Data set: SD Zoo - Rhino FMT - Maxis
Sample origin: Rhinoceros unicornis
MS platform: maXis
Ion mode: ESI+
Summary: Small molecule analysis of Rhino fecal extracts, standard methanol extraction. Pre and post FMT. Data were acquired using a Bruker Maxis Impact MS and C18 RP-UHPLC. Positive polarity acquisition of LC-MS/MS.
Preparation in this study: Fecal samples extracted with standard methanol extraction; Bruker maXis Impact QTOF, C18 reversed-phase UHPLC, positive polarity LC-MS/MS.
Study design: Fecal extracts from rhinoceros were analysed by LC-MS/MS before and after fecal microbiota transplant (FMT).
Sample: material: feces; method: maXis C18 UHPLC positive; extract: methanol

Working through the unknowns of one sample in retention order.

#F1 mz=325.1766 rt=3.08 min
strong (>30%): 233.1652 [C14H21N2O+ (C2H4O4 lost)] 279.1721 [C15H23N2O3+ (CH2O2 lost)]
medium (5-30%): 127.0516 [C5H7N2O2+ (C11H18O3 lost)] 138.0923 [C8H12NO+ (C8H13NO4 lost)] 204.1396 [C13H18NO+ (C3H7NO4 lost)] 205.1440 [C10H21O4+ (C6H4N2O lost)] 223.1531 234.1701 261.1587 263.0648 280.1755 307.1656 [C16H23N2O4+ (H2O lost)] 323.2034 325.1779 [C16H25N2O5+ (precursor)]
weak (<5%): 123.0455 161.0966 [C11H13O+ (C5H12N2O4 lost)] 292.1671 323.1486
Call: Likely formula C16H24N2O5 ([M+H]+, ion C16H25N2O5+). (p = 0.75)

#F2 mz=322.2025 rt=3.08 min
strong (>30%): 204.1388 [C13H18NO+ (C5H10O3 lost)] 222.1502 [C13H20NO2+ (C5H8O2 lost)] 233.1655 279.1720 322.2014 [C18H28NO4+ (precursor)]
medium (5-30%): 83.0550 101.0591 [C5H9O2+] 122.0608 [C7H8NO+] 138.0937 [C8H12NO+ (C10H16O3 lost)] 164.0726 [C9H10NO2+ (C9H18O2 lost)] 176.1453 [C12H18N+ (C6H10O4 lost)] 177.1467 191.0894 205.1444 223.1432 258.1129 261.1593 320.1860
Call: Tentative composition C18H28NO4+. (p = 0.57)

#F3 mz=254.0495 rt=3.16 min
strong (>30%): 194.0280 [C9H8NO2S+ (C2H4O2 lost)]
medium (5-30%): 148.0216 [C8H6NS+ (C3H6O4 lost)] 164.0698 [C9H10NO2+ (C2H2O2S lost)] 195.0329 208.0423 [C10H10NO2S+ (CH2O2 lost)] 236.0364 [C11H10NO3S+ (H2O lost)] 254.0473 [C11H12NO4S+ (precursor)]
weak (<5%): 123.0831 152.1083 166.0336 196.0294 237.0410
Call: Likely formula C11H11NO4S ([M+H]+, ion C11H12NO4S+). (p = 0.82)
